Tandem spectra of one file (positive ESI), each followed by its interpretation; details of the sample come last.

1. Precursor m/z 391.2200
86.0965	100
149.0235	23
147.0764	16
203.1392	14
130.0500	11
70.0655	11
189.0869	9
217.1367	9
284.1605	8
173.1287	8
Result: By mass alone: 173.1287 C8H17N2O2+, 147.0764 C5H11N2O3+, 130.0500 C5H8NO3+, 86.0965 C5H12N+, 70.0655 C4H8N+. Commonly read as 86.0965 (leucine or isoleucine immonium), though other structures fit. Elutes at 36 s.

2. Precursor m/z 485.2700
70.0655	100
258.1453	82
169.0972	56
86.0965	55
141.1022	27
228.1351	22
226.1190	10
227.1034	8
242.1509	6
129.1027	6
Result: C21H37N6O7+; most likely C21H36N6O7 as [M+H]+. No structure assigned. Confidence 0.82. Elutes at 38 s.
Fragment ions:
258.1453 = C11H20N3O4+
228.1351 = C10H18N3O3+
226.1190 = C10H16N3O3+
169.0972 = C8H13N2O2+
141.1022 = C7H13N2O+
129.1027 = C6H13N2O+
86.0965 = C5H12N+
70.0655 = C4H8N+

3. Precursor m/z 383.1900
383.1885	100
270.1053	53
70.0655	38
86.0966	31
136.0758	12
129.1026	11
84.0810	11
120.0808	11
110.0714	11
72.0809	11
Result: C15H28N4NaO6+; most likely C15H28N4O6 as [M+Na]+. No structure assigned. Confidence 0.80. Elutes at 45 s.
Fragment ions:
383.1885 = precursor
270.1053 = C9H17N3NaO5+
136.0758 = C8H10NO+
129.1026 = C6H13N2O+
120.0808 = C8H10N+
110.0714 = C5H8N3+
86.0966 = C5H12N+
84.0810 = C5H10N+
72.0809 = C4H10N+
70.0655 = C4H8N+

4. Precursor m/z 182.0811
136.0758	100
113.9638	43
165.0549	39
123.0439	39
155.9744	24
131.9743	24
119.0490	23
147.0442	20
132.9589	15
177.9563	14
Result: Likely Tyrosine, NC(Cc1ccc(O)cc1)C(=O)O (C9H11NO3, [M+H]+). Likely class: Carboxylic acids and derivatives. This scan alone may not settle the call. Confidence 0.86. Elutes at 54 s.
Ranked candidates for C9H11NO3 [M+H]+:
Tyrosine, NC(Cc1ccc(O)cc1)C(=O)O, p=0.86
something else, p=0.14
Fragment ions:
165.0549 = C9H9O3+ (NH3 lost)
147.0442 = C9H7O2+ (H2O + NH3 lost)
136.0758 = C8H10NO+ tyrosine immonium
123.0439 = C7H7O2+ (C2H5NO lost)
119.0490 = C8H7O+ (CH5NO2 lost)

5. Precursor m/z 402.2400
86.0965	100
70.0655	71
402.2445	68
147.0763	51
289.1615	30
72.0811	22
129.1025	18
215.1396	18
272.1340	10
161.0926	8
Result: By mass alone: 161.0926 C6H13N2O3+, 147.0763 C5H11N2O3+, 129.1025 C6H13N2O+, 86.0965 C5H12N+, 72.0811 C4H10N+, 70.0655 C4H8N+. Commonly read as 86.0965 (leucine or isoleucine immonium), 70.0655 (proline immonium), though other structures fit. Elutes at 62 s.

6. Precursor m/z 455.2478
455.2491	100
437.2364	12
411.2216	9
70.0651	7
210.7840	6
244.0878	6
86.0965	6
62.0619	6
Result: C19H36N4NaO7+; most likely C19H36N4O7 as [M+Na]+. No structure assigned. Another ion of the same compound would help confirm this. Confidence 0.90. Elutes at 75 s.
Fragment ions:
455.2491 = precursor
437.2364 = C19H34N4NaO6+ (H2O lost)
411.2216 = C17H32N4NaO6+ (C2H4O lost)
86.0965 = C5H12N+
70.0651 = C4H8N+

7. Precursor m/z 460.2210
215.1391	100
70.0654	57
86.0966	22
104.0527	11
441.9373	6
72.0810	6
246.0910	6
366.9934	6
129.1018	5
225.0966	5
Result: C19H34N5O6S+; most likely C19H33N5O6S as [M+H]+. No structure assigned. Confidence 0.85. Elutes at 83 s.
Ranked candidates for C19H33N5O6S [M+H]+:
CSCCC(N)C(=O)NC(CC(N)=O)C(=O)N1CCCC1C(=O)NC(C(=O)O)C(C)C (in silico), p=0.14
something else, p=0.86
Fragment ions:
215.1391 = C10H19N2O3+
129.1018 = C6H13N2O+
104.0527 = C4H10NS+
86.0966 = C5H12N+
72.0810 = C4H10N+
70.0654 = C4H8N+

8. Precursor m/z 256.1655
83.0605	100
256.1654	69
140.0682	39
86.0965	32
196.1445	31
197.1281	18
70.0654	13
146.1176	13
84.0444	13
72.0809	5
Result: Ion formula probably C12H22N3O3+. Another ion of the same compound would help confirm this. Confidence 0.66. Elutes at 108 s.
Fragment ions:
256.1654 = precursor
197.1281 = C10H17N2O2+ (C2H5NO lost)
196.1445 = C10H18N3O+ (C2H4O2 lost)
146.1176 = C7H16NO2+
86.0965 = C5H12N+
84.0444 = C4H6NO+
83.0605 = C4H7N2+
72.0809 = C4H10N+
70.0654 = C4H8N+

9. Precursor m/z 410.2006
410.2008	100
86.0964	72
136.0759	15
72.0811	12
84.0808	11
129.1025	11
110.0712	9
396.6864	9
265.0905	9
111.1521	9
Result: Losses from the precursor: C12H20O10 to 86.0964. By mass alone: 136.0759 C8H10NO+, 129.1025 C6H13N2O+, 110.0712 C5H8N3+, 86.0964 C5H12N+, 84.0808 C5H10N+, 72.0811 C4H10N+. Commonly read as 136.0759 (tyrosine immonium), 86.0964 (leucine or isoleucine immonium), 84.0808 (lysine or pipecolate immonium), though other structures fit. Formula candidates: C16H29N5NaO6+, score 0.10. Elutes at 114 s.

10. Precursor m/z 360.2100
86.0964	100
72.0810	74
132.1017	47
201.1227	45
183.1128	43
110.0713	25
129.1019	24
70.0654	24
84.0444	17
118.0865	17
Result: By mass alone: 132.1017 C6H14NO2+, 129.1019 C6H13N2O+, 118.0865 C5H12NO2+, 110.0713 C5H8N3+, 86.0964 C5H12N+, 84.0444 C4H6NO+, 72.0810 C4H10N+, 70.0654 C4H8N+. Commonly read as 110.0713 (histidine immonium), 86.0964 (leucine or isoleucine immonium), 84.0444 (glutamate or glutamine fragment), though other structures fit. Elutes at 117 s.

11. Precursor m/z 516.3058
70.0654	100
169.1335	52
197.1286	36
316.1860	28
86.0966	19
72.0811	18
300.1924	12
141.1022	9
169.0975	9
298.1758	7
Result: By mass alone: 169.1335 C9H17N2O+, 169.0975 C8H13N2O2+, 141.1022 C7H13N2O+, 86.0966 C5H12N+, 72.0811 C4H10N+, 70.0654 C4H8N+. Commonly read as 86.0966 (leucine or isoleucine immonium), 70.0654 (proline immonium), though other structures fit. Formula candidates: C28H42N3O6+, score 0.47. Elutes at 125 s.

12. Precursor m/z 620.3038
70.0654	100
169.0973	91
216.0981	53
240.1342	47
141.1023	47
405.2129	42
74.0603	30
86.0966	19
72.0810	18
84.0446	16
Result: C28H42N7O9+; most likely C28H41N7O9 as [M+H]+. No structure assigned. Confidence 0.79. Elutes at 146 s.
Fragment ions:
240.1342 = C11H18N3O3+
216.0981 = C8H14N3O4+
169.0973 = C8H13N2O2+
141.1023 = C7H13N2O+
86.0966 = C5H12N+
84.0446 = C4H6NO+
74.0603 = C3H8NO+
72.0810 = C4H10N+
70.0654 = C4H8N+

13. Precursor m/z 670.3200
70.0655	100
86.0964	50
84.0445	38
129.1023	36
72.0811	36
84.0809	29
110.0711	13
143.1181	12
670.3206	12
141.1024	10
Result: By mass alone: 143.1181 C7H15N2O+, 141.1024 C7H13N2O+, 129.1023 C6H13N2O+, 110.0711 C5H8N3+, 86.0964 C5H12N+, 84.0809 C5H10N+, 84.0445 C4H6NO+, 72.0811 C4H10N+, 70.0655 C4H8N+. Commonly read as 86.0964 (leucine or isoleucine immonium), 84.0809 (lysine or pipecolate immonium), 84.0445 (glutamate or glutamine fragment), though other structures fit. Elutes at 149 s.

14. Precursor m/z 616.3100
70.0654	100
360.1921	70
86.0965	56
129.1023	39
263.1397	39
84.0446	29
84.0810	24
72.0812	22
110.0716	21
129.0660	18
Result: By mass alone: 129.1023 C6H13N2O+, 129.0660 C5H9N2O2+, 110.0716 C5H8N3+, 86.0965 C5H12N+, 84.0810 C5H10N+, 84.0446 C4H6NO+, 72.0812 C4H10N+, 70.0654 C4H8N+. Commonly read as 110.0716 (histidine immonium), 86.0965 (leucine or isoleucine immonium), 84.0810 (lysine or pipecolate immonium), though other structures fit. Formula candidates: C27H47N5O9P+, score 0.25. Elutes at 153 s.

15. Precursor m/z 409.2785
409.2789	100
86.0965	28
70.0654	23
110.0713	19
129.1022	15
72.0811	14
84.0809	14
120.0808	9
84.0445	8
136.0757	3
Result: By mass alone: 136.0757 C8H10NO+, 129.1022 C6H13N2O+, 120.0808 C8H10N+, 110.0713 C5H8N3+, 86.0965 C5H12N+, 84.0809 C5H10N+, 84.0445 C4H6NO+, 72.0811 C4H10N+, 70.0654 C4H8N+. Commonly read as 120.0808 (phenylalanine immonium), 110.0713 (histidine immonium), 86.0965 (leucine or isoleucine immonium), though other structures fit. Elutes at 155 s.

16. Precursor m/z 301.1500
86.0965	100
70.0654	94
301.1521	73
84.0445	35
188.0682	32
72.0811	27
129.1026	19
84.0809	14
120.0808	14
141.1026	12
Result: Ion formula probably C12H21N4O5+. The call may need more than this one scan. Confidence 0.74. Elutes at 158 s.
Fragment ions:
301.1521 = precursor
141.1026 = C7H13N2O+
129.1026 = C6H13N2O+
120.0808 = C8H10N+
86.0965 = C5H12N+
84.0809 = C5H10N+
84.0445 = C4H6NO+
72.0811 = C4H10N+
70.0654 = C4H8N+

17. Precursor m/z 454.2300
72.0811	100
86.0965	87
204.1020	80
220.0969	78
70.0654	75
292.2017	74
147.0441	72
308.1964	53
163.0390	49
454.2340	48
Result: By mass alone: 86.0965 C5H12N+, 72.0811 C4H10N+, 70.0654 C4H8N+. Commonly read as 86.0965 (leucine or isoleucine immonium), 70.0654 (proline immonium), though other structures fit. Elutes at 159 s.

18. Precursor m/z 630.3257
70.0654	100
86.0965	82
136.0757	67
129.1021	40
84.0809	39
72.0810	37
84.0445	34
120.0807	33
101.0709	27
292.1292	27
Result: By mass alone: 136.0757 C8H10NO+, 129.1021 C6H13N2O+, 120.0807 C8H10N+, 101.0709 C4H9N2O+, 86.0965 C5H12N+, 84.0809 C5H10N+, 84.0445 C4H6NO+, 72.0810 C4H10N+, 70.0654 C4H8N+. Commonly read as 136.0757 (tyrosine immonium), 120.0807 (phenylalanine immonium), 86.0965 (leucine or isoleucine immonium), though other structures fit. Elutes at 166 s.

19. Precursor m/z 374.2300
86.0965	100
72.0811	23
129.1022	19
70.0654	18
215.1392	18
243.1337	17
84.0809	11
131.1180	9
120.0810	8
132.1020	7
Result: By mass alone: 132.1020 C6H14NO2+, 131.1180 C6H15N2O+, 129.1022 C6H13N2O+, 120.0810 C8H10N+, 86.0965 C5H12N+, 84.0809 C5H10N+, 72.0811 C4H10N+, 70.0654 C4H8N+. Commonly read as 86.0965 (leucine or isoleucine immonium), 70.0654 (proline immonium), though other structures fit. Elutes at 168 s.

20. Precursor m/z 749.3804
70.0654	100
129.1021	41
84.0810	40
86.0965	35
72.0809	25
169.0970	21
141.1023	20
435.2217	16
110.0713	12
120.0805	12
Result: C34H53N8O11+; most likely C34H52N8O11 as [M+H]+. No structure assigned. This scan alone may not settle the call. Confidence 0.80. Elutes at 170 s.
Fragment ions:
435.2217 = C20H35O10+
169.0970 = C8H13N2O2+
141.1023 = C7H13N2O+
129.1021 = C6H13N2O+
120.0805 = C8H10N+
110.0713 = C5H8N3+
86.0965 = C5H12N+
84.0810 = C5H10N+
72.0809 = C4H10N+
70.0654 = C4H8N+

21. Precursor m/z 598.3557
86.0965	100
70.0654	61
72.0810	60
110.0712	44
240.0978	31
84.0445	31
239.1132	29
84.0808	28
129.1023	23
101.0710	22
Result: C27H48N7O8+; most likely C27H47N7O8 as [M+H]+. No structure assigned. Confidence 0.79. Elutes at 177 s.
Fragment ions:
240.0978 = C10H14N3O4+
129.1023 = C6H13N2O+
110.0712 = C5H8N3+
101.0710 = C4H9N2O+
86.0965 = C5H12N+
84.0808 = C5H10N+
84.0445 = C4H6NO+
72.0810 = C4H10N+
70.0654 = C4H8N+

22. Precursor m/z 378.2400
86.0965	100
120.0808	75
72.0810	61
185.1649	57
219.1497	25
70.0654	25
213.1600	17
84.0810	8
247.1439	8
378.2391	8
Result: Tentatively Val-Ile-Phe, CCC(C)C(NC(=O)C(N)C(C)C)C(=O)NC(Cc1ccccc1)C(=O)O or a related isomer (C20H31N3O4, [M+H]+). Confidence 0.52. Elutes at 179 s.
Ranked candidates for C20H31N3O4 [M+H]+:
Val-Leu-Phe, CC(C)CC(NC(=O)C(N)C(C)C)C(=O)NC(Cc1ccccc1)C(=O)O, p=0.19
Val-Ile-Phe, CCC(C)C(NC(=O)C(N)C(C)C)C(=O)NC(Cc1ccccc1)C(=O)O, p=0.08
something else, p=0.73
Fragment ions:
378.2391 = precursor
247.1439 = C14H19N2O2+
219.1497 = C13H19N2O+
213.1600 = C11H21N2O2+
185.1649 = C10H21N2O+
120.0808 = C8H10N+
86.0965 = C5H12N+
84.0810 = C5H10N+
72.0810 = C4H10N+
70.0654 = C4H8N+

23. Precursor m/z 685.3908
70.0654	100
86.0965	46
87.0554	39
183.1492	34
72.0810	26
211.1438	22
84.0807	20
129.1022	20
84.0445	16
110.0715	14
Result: By mass alone: 129.1022 C6H13N2O+, 110.0715 C5H8N3+, 87.0554 C3H7N2O+, 86.0965 C5H12N+, 84.0807 C5H10N+, 84.0445 C4H6NO+, 72.0810 C4H10N+, 70.0654 C4H8N+. Commonly read as 86.0965 (leucine or isoleucine immonium), 84.0807 (lysine or pipecolate immonium), 84.0445 (glutamate or glutamine fragment), though other structures fit. Formula candidates: C35H53N6O8+, score 0.09. Elutes at 185 s.

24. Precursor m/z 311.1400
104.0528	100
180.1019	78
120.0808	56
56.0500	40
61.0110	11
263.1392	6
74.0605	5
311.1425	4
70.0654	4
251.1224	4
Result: By mass alone: 120.0808 C8H10N+, 56.0500 C3H6N+. Commonly read as 120.0808 (phenylalanine immonium), though other structures fit. Elutes at 185 s.

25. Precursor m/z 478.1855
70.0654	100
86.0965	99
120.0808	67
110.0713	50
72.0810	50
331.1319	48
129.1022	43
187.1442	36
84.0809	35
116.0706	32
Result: By mass alone: 129.1022 C6H13N2O+, 120.0808 C8H10N+, 116.0706 C5H10NO2+, 110.0713 C5H8N3+, 86.0965 C5H12N+, 84.0809 C5H10N+, 72.0810 C4H10N+, 70.0654 C4H8N+. Commonly read as 120.0808 (phenylalanine immonium), 110.0713 (histidine immonium), 86.0965 (leucine or isoleucine immonium), though other structures fit. Formula candidates: C19H32N3O9S+, score 0.12. Elutes at 186 s.

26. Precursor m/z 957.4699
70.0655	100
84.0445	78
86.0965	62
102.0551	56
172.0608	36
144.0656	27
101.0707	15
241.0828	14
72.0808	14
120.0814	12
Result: C52H66N6NaO10+; most likely C26H33N3O5 as [2M+Na]+. No structure assigned. Another ion of the same compound would help confirm this. Confidence 0.72. Elutes at 189 s.
Fragment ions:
144.0656 = C6H10NO3+
120.0814 = C8H10N+
102.0551 = C4H8NO2+
101.0707 = C4H9N2O+
86.0965 = C5H12N+
84.0445 = C4H6NO+
72.0808 = C4H10N+
70.0655 = C4H8N+

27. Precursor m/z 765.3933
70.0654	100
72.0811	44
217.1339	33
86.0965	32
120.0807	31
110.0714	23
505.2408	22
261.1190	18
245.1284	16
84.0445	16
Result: Ion formula probably C38H53N8O9+. Confidence 0.58. Elutes at 192 s.
Fragment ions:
505.2408 = C23H33N6O7+
261.1190 = C9H17N4O5+
245.1284 = C14H17N2O2+
217.1339 = C13H17N2O+
120.0807 = C8H10N+
110.0714 = C5H8N3+
86.0965 = C5H12N+
84.0445 = C4H6NO+
72.0811 = C4H10N+
70.0654 = C4H8N+

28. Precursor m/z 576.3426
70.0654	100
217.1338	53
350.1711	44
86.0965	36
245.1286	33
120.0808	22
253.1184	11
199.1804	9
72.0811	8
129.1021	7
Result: By mass alone: 129.1021 C6H13N2O+, 120.0808 C8H10N+, 86.0965 C5H12N+, 72.0811 C4H10N+, 70.0654 C4H8N+. Commonly read as 120.0808 (phenylalanine immonium), 86.0965 (leucine or isoleucine immonium), 70.0654 (proline immonium), though other structures fit. Formula candidates: C34H46N3O5+, score 0.37. Elutes at 200 s.

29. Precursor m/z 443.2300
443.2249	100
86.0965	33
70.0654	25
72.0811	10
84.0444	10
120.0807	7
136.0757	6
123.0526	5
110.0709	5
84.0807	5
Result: By mass alone: 136.0757 C8H10NO+, 120.0807 C8H10N+, 110.0709 C5H8N3+, 86.0965 C5H12N+, 84.0807 C5H10N+, 84.0444 C4H6NO+, 72.0811 C4H10N+, 70.0654 C4H8N+. Commonly read as 136.0757 (tyrosine immonium), 120.0807 (phenylalanine immonium), 110.0709 (histidine immonium), though other structures fit. Elutes at 200 s.

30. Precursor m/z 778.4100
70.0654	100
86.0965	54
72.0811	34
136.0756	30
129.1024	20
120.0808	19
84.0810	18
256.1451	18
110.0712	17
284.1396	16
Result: By mass alone: 136.0756 C8H10NO+, 129.1024 C6H13N2O+, 120.0808 C8H10N+, 110.0712 C5H8N3+, 86.0965 C5H12N+, 84.0810 C5H10N+, 72.0811 C4H10N+, 70.0654 C4H8N+. Commonly read as 136.0756 (tyrosine immonium), 120.0808 (phenylalanine immonium), 110.0712 (histidine immonium), though other structures fit. Elutes at 208 s.

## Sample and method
Organism: Mus musculus
Acquired on: Q Exactive
Sample metadata: extract: methanol-water (1:1); method: reverse phase C18, positive ESI, Q Exactive; material: stomach
Title: ABX 3D Mouse Plates 1-16
